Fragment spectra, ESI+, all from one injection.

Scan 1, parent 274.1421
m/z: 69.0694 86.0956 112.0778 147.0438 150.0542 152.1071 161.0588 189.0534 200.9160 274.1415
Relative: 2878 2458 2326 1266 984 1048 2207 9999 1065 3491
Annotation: [M+H]+ of C16H19NO3; best candidate, uncertain: O=C(C=CC=Cc1ccc(O)c(O)c1)N1CCCCC1.
Ranked candidates for C16H19NO3 [M+H]+: O=C(C=CC=Cc1ccc(O)c(O)c1)N1CCCCC1: 59%; something else: 41%
Peak formulas, by exact mass: 69.0694 = C5H9+; 86.0956 = C5H12N+; 147.0438 = C9H7O2+; 150.0542 = C8H8NO2+; 152.1071 = C9H14NO+; 161.0588 = C10H9O2+; 189.0534 = C11H9O3+ (C5H11N lost); 274.1415 = precursor

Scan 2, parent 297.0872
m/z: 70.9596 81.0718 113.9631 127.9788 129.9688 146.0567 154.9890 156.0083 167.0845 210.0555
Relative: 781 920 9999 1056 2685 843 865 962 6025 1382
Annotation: Best ion formula, uncertain: C11H18N2NaO4S+.
Peak formulas, by exact mass: 127.9788 = C4H2NO2S+; 146.0567 = C7H9NNaO+; 154.9890 = C3H4N2NaO2S+; 167.0845 = C5H15N2O2S+; 210.0555 = C8H13NNaO2S+ (C3H5NO2 lost)

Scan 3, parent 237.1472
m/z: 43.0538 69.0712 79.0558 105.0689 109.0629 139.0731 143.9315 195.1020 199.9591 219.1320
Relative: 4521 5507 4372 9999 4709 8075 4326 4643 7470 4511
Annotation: Best ion formula, uncertain: C14H21O3+. Some main peaks are unassigned, so the spectrum may be mixed.

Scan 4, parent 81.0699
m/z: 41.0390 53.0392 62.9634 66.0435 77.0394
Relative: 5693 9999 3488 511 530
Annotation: Best ion formula, uncertain: C6H9+.
Peak formulas, by exact mass: 41.0390 = C3H5+ (C3H4 lost); 53.0392 = C4H5+ (C2H4 lost)

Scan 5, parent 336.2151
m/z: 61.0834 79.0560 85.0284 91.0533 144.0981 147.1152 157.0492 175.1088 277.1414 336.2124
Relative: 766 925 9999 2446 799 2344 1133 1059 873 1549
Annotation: Fragments with one fitting formula: 85.0284 C4H5O2+. Formula: undetermined. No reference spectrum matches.

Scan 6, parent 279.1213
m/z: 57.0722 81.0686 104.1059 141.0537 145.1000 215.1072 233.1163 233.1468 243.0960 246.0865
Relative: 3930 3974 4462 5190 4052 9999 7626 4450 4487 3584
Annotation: The ion is C15H19O5+.

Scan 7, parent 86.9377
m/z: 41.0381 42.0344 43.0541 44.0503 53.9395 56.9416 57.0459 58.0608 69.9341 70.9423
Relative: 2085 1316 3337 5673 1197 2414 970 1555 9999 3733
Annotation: Formula: undetermined. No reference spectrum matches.

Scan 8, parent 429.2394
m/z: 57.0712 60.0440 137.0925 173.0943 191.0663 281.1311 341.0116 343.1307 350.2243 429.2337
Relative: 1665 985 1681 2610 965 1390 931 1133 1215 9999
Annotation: Fragments with one fitting formula: 60.0440 C2H6NO+. Formula: undetermined. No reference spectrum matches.

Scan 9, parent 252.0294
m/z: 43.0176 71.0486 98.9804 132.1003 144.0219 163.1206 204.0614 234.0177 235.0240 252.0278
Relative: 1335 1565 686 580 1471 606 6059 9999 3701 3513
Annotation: Neutral losses: H2O to 234.0177. Fragments with one fitting formula: 43.0176 C2H3O+. Formula: undetermined. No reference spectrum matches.

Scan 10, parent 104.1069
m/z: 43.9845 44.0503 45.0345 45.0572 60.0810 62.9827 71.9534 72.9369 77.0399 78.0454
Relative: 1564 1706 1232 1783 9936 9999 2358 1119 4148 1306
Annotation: The ion is C5H14NO+. Some main peaks are unassigned, so the spectrum may be mixed.

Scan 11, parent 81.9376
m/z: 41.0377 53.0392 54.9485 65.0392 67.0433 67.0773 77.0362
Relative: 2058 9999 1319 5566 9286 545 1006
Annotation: Formula: undetermined. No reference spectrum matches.

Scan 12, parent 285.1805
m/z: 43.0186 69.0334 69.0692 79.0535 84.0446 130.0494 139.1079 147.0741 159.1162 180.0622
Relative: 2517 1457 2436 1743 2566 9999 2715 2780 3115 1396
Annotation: Likely formula C14H24N2O4 ([M+H]+, ion C14H25N2O4+).
Peak formulas, by exact mass: 43.0186 = C2H3O+; 69.0334 = C4H5O+; 69.0692 = C5H9+; 79.0535 = C6H7+; 84.0446 = C4H6NO+; 130.0494 = C5H8NO3+; 159.1162 = C12H15+

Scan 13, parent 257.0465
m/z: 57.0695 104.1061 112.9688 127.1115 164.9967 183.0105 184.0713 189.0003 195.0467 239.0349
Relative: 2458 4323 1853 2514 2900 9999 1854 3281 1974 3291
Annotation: Neutral losses: H2O to 239.0349. Fragments with one fitting formula: 57.0695 C4H9+. Formula: undetermined. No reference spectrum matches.

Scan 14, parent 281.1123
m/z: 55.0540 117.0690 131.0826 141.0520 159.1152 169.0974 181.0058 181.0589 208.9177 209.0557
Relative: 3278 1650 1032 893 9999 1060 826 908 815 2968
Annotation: Formula candidates: C13H17N2O5+ 0.50. Top candidate: [M+H]+ of C13H16N2O5. If C13H17N2O5+: fragment formulas: 209.0557 C9H9N2O4+, 181.0589 C8H9N2O3+, 169.0974 C8H13N2O2+, 159.1152 C12H15+, 117.0690 C9H9+, 55.0540 C4H7+. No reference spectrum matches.

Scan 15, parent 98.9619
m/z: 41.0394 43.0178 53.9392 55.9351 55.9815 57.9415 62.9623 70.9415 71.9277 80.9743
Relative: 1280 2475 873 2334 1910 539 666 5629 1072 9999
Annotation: Likely inorganic or metal-containing ion.

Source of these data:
Sample origin: Homo sapiens
Instrument: 6545 Q-TOF LC/MS
Data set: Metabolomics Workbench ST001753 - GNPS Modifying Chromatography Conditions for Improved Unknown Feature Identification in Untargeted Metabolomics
